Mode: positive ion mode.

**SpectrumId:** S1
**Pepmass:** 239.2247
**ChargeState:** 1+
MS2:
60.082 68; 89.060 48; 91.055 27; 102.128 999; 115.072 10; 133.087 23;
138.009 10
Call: Small ions: 102.128 C6H16N+, 60.082 C3H10N+. Retention 12.6 min. Energy setting: 40.

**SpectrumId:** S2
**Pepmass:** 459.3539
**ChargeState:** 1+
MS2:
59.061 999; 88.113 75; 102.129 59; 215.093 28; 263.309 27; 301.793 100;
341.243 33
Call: Small ions: 102.129 C6H16N+, 88.113 C5H14N+, 59.061 C2H7N2+. Ranked ion formulas (unconfirmed): C23H47N4O5+ (72% of fragment height). Retention 12.6 min. Energy setting: 40.

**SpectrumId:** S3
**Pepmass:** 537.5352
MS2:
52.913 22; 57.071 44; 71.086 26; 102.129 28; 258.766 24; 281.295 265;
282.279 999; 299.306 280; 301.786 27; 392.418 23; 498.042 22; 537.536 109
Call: Ion formula probably C34H69N2O2+. This ion alone may not settle the call. Retention 12.7 min. Energy setting: 40.

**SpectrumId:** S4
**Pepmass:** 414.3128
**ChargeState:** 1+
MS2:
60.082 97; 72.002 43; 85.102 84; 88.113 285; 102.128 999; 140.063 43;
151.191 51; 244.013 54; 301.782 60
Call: Small ions: 102.128 C6H16N+, 88.113 C5H14N+, 85.102 C6H13+. Ranked ion formulas (unconfirmed): C23H45NO3P+ (62% of fragment height). Retention 12.7 min. Energy setting: 40.

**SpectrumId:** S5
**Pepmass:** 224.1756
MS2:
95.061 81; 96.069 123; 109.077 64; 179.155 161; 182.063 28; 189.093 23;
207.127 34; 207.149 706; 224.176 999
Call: Precursor loses NH3 to 207.149, CH3NO to 179.155. Ion formula probably C12H22N3O+. The call may need more than this one scan. Retention 12.7 min. Energy setting: 40.

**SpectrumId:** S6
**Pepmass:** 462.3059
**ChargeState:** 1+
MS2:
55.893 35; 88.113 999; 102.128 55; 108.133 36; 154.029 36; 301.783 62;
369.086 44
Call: Small ions: 102.128 C6H16N+, 88.113 C5H14N+. Ranked ion formulas (unconfirmed): C23H44NO8+ (63% of fragment height). Retention 12.7 min. Energy setting: 40.

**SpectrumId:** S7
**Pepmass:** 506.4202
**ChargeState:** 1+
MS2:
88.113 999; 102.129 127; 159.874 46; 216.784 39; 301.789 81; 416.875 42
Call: Ion formula probably C31H56NO4+. Retention 12.7 min. Energy setting: 40.

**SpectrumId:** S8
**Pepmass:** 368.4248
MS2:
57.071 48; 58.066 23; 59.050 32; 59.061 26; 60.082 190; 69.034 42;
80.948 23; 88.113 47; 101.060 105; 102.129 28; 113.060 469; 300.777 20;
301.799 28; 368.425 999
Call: Ion formula probably C25H54N+. Retention 12.7 min. Energy setting: 40.

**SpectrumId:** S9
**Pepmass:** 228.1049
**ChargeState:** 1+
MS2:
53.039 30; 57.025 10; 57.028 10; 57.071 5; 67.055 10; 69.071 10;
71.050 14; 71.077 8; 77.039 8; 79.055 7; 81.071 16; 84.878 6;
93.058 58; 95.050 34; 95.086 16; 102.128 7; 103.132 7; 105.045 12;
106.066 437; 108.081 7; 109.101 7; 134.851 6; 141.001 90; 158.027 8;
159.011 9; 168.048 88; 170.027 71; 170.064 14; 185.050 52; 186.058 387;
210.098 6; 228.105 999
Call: Likely metal adduct ion. Retention 12.7 min. Energy setting: 40.

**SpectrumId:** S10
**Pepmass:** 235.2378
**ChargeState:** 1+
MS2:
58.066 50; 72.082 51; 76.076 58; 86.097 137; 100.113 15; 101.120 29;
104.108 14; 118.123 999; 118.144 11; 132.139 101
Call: Ion formula probably C12H31N2O2+. Retention 12.7 min. Energy setting: 40.

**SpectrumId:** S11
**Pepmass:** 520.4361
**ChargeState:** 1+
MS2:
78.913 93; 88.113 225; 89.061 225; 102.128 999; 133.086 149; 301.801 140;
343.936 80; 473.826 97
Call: Small ions: 102.128 C6H16N+, 89.061 C4H9O2+, 88.113 C5H14N+. Retention 12.7 min. Energy setting: 40.

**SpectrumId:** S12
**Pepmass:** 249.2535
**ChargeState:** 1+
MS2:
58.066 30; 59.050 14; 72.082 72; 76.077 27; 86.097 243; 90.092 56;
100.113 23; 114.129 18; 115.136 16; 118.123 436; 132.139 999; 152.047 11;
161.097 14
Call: Small ions: 132.139 C7H18NO+, 118.123 C6H16NO+, 90.092 C4H12NO+. Retention 12.7 min. Energy setting: 40.

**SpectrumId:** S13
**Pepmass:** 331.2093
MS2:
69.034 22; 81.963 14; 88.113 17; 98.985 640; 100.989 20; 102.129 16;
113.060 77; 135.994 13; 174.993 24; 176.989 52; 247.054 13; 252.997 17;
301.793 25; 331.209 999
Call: Likely formula C15H32O6 ([M+Na]+, ion C15H32NaO6+). Likely class: Organooxygen compounds. This ion alone may not settle the call. Retention 12.7 min. Energy setting: 40.

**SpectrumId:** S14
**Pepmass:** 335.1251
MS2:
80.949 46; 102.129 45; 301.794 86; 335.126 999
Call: Ion formula probably C19H20NaO4+. This ion alone may not settle the call. Retention 12.7 min. Energy setting: 40.

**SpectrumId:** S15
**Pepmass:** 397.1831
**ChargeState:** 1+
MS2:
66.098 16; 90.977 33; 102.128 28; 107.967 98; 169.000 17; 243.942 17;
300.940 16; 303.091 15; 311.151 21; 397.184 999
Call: Ion formula C18H30NaO8+; adduct and structure open. This ion alone may not settle the call. Retention 12.7 min. Energy setting: 40.

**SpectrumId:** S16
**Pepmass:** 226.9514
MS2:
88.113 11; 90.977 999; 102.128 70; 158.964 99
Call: Probably not a sample metabolite as such: salt cluster ion, C3HO4F3Na3+. Retention 12.7 min. Energy setting: 40.

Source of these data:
Acquired on: Thermo Q Exactive HF hybrid Orbitrap
This injection: run type: blank
Dataset: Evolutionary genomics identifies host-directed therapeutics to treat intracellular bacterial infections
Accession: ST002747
